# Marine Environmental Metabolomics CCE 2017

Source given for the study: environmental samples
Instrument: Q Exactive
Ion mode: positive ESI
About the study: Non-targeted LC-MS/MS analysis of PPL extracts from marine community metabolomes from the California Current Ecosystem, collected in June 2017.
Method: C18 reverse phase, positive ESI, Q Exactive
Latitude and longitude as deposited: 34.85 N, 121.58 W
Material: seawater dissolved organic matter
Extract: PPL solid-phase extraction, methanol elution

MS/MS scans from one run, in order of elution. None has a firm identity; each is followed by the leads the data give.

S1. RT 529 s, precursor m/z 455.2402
98.9842:175[H4O4P+] 117.0546:708[C5H9O3+] 137.0002:50[C3H6O4P+] 155.0104:999[C3H8O5P+] 197.0210:235[C5H10O6P+] 253.0471:262[C8H14O7P+] 283.2264:242[C17H31O3+ (C3H9O6P lost)]
-> Likely the lipid LPG 14:1 (C20H39O9P, [M+H]+). (p = 0.83)

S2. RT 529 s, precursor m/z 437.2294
81.0701:54[C6H9+] 83.0855:82[C6H11+] 93.0700:48[C7H9+] 95.0855:55[C7H11+] 97.1013:96[C7H13+] 98.9842:72[H4O4P+] 109.1011:69[C8H13+] 117.0547:127[C5H9O3+] 121.1013:76 129.0546:51[C6H9O3+] 137.0000:86[C3H6O4P+] 155.0106:357[C3H8O5P+] 209.1898:119[C14H25O+] 253.0472:143[C8H14O7P+ (C12H24O lost)] 283.2263:999[C17H31O3+ (C3H7O5P lost)] 419.2192:59[C20H36O7P+ (H2O lost)] 437.2286:77[C20H38O8P+ precursor]
-> Ion formula probably C20H38O8P+. (p = 0.55)

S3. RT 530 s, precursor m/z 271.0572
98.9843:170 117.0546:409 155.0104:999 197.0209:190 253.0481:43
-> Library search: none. Candidate ion formulas, none certain: C8H16O8P+ 0.76; C13H12NaO5+ 0.22. Under C8H16O8P+: assigned ions: 253.0481 C8H14O7P+, 197.0209 C5H10O6P+, 155.0104 C3H8O5P+, 117.0546 C5H9O3+, 98.9843 H4O4P+.

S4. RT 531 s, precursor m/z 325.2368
79.0544:375[C6H7+] 81.0701:706[C6H9+] 91.0542:231[C7H7+] 93.0698:528[C7H9+] 95.0853:911[C7H11+] 105.0696:209[C8H9+] 107.0855:769[C8H11+] 109.1011:695[C8H13+] 119.0855:345[C9H11+] 121.1012:854 123.1169:255[C9H15+] 131.0857:299[C10H11+ (C9H22O4 lost)] 133.1009:410 135.1167:793[C10H15+ (C9H18O4 lost)] 145.1015:590 147.1171:242[C11H15+ (C8H18O4 lost)] 149.1327:371[C11H17+ (C8H16O4 lost)] 159.1167:448[C12H15+ (C7H18O4 lost)] 173.1329:319[C13H17+ (C6H16O4 lost)] 215.1795:999[C16H23+ (C3H10O4 lost)] 233.1896:891[C16H25O+ (C3H8O3 lost)] 307.2259:285[C19H31O3+ (H2O lost)]
-> Likely the lipid MG 16:3 (C19H32O4, [M+H]+). (p = 0.87)

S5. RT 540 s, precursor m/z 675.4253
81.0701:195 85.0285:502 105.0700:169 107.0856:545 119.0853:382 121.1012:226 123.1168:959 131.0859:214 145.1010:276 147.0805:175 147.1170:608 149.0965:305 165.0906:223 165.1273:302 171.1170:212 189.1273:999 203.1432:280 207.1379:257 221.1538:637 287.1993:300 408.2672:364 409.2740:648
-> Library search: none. Candidate ion formulas, none certain: C42H59O7+ 0.70. Top candidate: [M+H]+ of C42H58O7. Under C42H59O7+: fragment formulas: 409.2740 C27H37O3+, 221.1538 C14H21O2+, 207.1379 C13H19O2+, 203.1432 C14H19O+, 189.1273 C13H17O+, 171.1170 C13H15+, 165.1273 C11H17O+, 165.0906 C10H13O2+, 149.0965 C10H13O+, 147.1170 C11H15+, 147.0805 C10H11O+, 131.0859 C10H11+, 123.1168 C9H15+, 119.0853 C9H11+, 107.0856 C8H11+, 105.0700 C8H9+, 85.0285 C4H5O2+, 81.0701 C6H9+.

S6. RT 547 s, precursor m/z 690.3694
81.0701:260[C6H9+] 85.0285:351[C4H5O2+] 91.0392:300[C3H7O3+] 91.0543:248[C7H7+] 93.0700:267[C7H9+] 95.0856:276[C7H11+] 105.0699:246[C8H9+] 117.0699:234[C9H9+] 119.0856:334[C9H11+] 131.0856:396[C10H11+] 133.1012:374 145.1017:380 147.1169:270[C11H15+] 159.1170:393[C12H15+] 161.1325:250[C12H17+] 173.1321:391[C13H17+] 175.1481:236[C13H19+] 213.1637:301[C16H21+] 215.1797:999[C16H23+] 229.1946:410[C17H25+] 239.1790:598[C18H23+] 257.1893:658[C18H25O+]
-> Ion formula probably C33H56NO14+.

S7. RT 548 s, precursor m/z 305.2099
79.0544:455[C6H7+] 81.0700:283[C6H9+] 91.0542:524[C7H7+] 93.0699:394[C7H9+] 95.0855:206[C7H11+] 105.0699:659[C8H9+] 107.0855:232[C8H11+ (C11H18O3 lost)] 117.0698:154[C9H9+ (C10H20O3 lost)] 119.0855:264[C9H11+ (C10H18O3 lost)] 121.1011:273 129.0546:168[C6H9O3+ (C13H20 lost)] 131.0855:289[C10H11+ (C9H18O3 lost)] 133.1011:321 135.1167:145[C10H15+ (C9H14O3 lost)] 145.1011:220 147.0804:191[C10H11O+ (C9H18O2 lost)] 147.1167:407[C11H15+ (C8H14O3 lost)] 165.0909:149[C10H13O2+ (C9H16O lost)] 171.1167:216[C13H15+ (C6H14O3 lost)] 213.1637:481[C16H21+ (C3H8O3 lost)] 231.1743:147[C16H23O+ (C3H6O2 lost)] 305.2101:999[C19H29O3+ precursor]
-> A weak lead: MG 16:4, C19H30O4, [M+H-H2O]+. (p = 0.63)

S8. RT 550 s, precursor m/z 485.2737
79.0544:361[C6H7+] 81.0701:485[C6H9+] 91.0543:751[C7H7+] 93.0699:517[C7H9+] 95.0856:353[C7H11+] 105.0699:626[C8H9+] 107.0855:320[C8H11+] 117.0700:215[C9H9+] 119.0856:561[C9H11+] 121.1012:685 129.0698:195[C10H9+] 131.0855:631[C10H11+] 133.1011:999 135.1168:460[C10H15+] 143.0857:214[C11H11+] 145.1012:544 147.1169:885[C11H15+] 157.1014:322[C12H13+] 159.1171:202[C12H15+] 171.1169:500[C13H15+] 213.1637:863[C16H21+] 231.1746:557[C16H23O+]
-> A weak lead: MGMG 16:4, C25H40O9, [M+H]+. (p = 0.60)

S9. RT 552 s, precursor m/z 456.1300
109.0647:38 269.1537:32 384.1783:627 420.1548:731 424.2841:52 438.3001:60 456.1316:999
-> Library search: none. Formula: undetermined. Mass differences fit HCl to 420.1548. Low-mass fragments fit 109.0647 C7H9O+.

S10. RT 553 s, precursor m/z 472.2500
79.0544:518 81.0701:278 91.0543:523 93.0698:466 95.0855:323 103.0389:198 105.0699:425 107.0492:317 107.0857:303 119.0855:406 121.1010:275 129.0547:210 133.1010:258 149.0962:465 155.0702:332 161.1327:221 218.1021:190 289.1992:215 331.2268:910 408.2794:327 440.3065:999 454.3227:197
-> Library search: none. Formula: undetermined. Low-mass fragments fit 161.1327 C12H17+, 155.0702 C8H11O3+, 149.0962 C10H13O+, 129.0547 C6H9O3+, 119.0855 C9H11+, 107.0857 C8H11+, 107.0492 C7H7O+, 105.0699 C8H9+, 103.0389 C4H7O3+, 95.0855 C7H11+, 93.0698 C7H9+, 91.0543 C7H7+, 81.0701 C6H9+, 79.0544 C6H7+.

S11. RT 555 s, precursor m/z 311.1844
111.0441:53[C6H7O2+] 153.0547:89[C8H9O3+ (C9H18O2 lost)] 181.0496:47[C9H9O4+ (C8H18O lost)] 191.1068:49[C12H15O2+ (C5H12O3 lost)] 209.1174:999[C12H17O3+ (C5H10O2 lost)] 237.1123:825[C13H17O4+ (C4H10O lost)] 255.1226:153[C13H19O5+ (C4H8 lost)] 293.1746:68[C17H25O4+ (H2O lost)] 311.1857:42[C17H27O5+ precursor]
-> Ion C17H27O5+, likely [M+H]+ of C17H26O5; structure open. (p = 0.83)

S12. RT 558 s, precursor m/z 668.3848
81.0700:277[C6H9+] 85.0285:180[C4H5O2+] 91.0390:165[C3H7O3+] 95.0855:418[C7H11+] 107.0855:92[C8H11+] 109.1012:235[C8H13+] 119.0855:96[C9H11+] 121.1012:206 123.1168:167[C9H15+] 127.0389:107[C6H7O3+] 133.1013:149 135.1168:251[C10H15+] 137.1325:170[C10H17+] 145.0497:163[C6H9O4+] 147.1168:114[C11H15+] 151.1482:122[C11H19+] 161.1326:167[C12H17+] 163.0602:147[C6H11O5+] 217.1953:962[C16H25+] 235.2056:999[C16H27O+] 309.2418:751[C19H33O3+] 327.2528:155[C19H35O4+]
-> Ion formula probably C31H58NO14+.

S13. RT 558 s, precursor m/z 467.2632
79.0544:453[C6H7+] 81.0336:169[C5H5O+] 81.0700:345[C6H9+] 85.0285:655[C4H5O2+] 91.0390:511[C3H7O3+] 91.0542:999[C7H7+] 93.0699:497[C7H9+] 95.0855:207[C7H11+] 97.0284:570[C5H5O2+] 105.0699:599[C8H9+] 107.0855:240[C8H11+] 117.0698:153[C9H9+] 119.0855:287[C9H11+] 121.1011:326 127.0390:277[C6H7O3+] 131.0855:300[C10H11+] 133.1011:531 145.1012:247 147.1168:236[C11H15+] 171.1168:233[C13H15+] 213.1635:153[C16H21+] 305.2104:499[C19H29O3+ (C6H10O5 lost)]
-> Likely the lipid MGMG 16:4 (C25H40O9, [M+H-H2O]+). (p = 0.78)

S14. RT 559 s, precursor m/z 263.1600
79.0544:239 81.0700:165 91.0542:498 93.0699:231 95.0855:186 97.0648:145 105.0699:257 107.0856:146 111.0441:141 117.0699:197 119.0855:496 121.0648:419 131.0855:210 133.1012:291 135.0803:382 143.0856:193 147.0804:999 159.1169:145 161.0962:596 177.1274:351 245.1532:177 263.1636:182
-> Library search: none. Formula: undetermined. Low-mass fragments fit 111.0441 C6H7O2+, 107.0856 C8H11+, 97.0648 C6H9O+, 95.0855 C7H11+, 93.0699 C7H9+, 81.0700 C6H9+, 79.0544 C6H7+.

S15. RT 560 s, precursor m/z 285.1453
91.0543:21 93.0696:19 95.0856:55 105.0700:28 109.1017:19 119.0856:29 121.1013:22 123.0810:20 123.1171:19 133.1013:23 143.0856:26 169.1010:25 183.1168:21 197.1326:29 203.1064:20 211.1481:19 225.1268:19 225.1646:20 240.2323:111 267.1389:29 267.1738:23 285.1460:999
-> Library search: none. Formula: undetermined. Low-mass fragments fit 143.0856 C11H11+, 123.1171 C9H15+, 123.0810 C8H11O+, 119.0856 C9H11+, 109.1017 C8H13+, 105.0700 C8H9+, 95.0856 C7H11+, 93.0696 C7H9+, 91.0543 C7H7+.
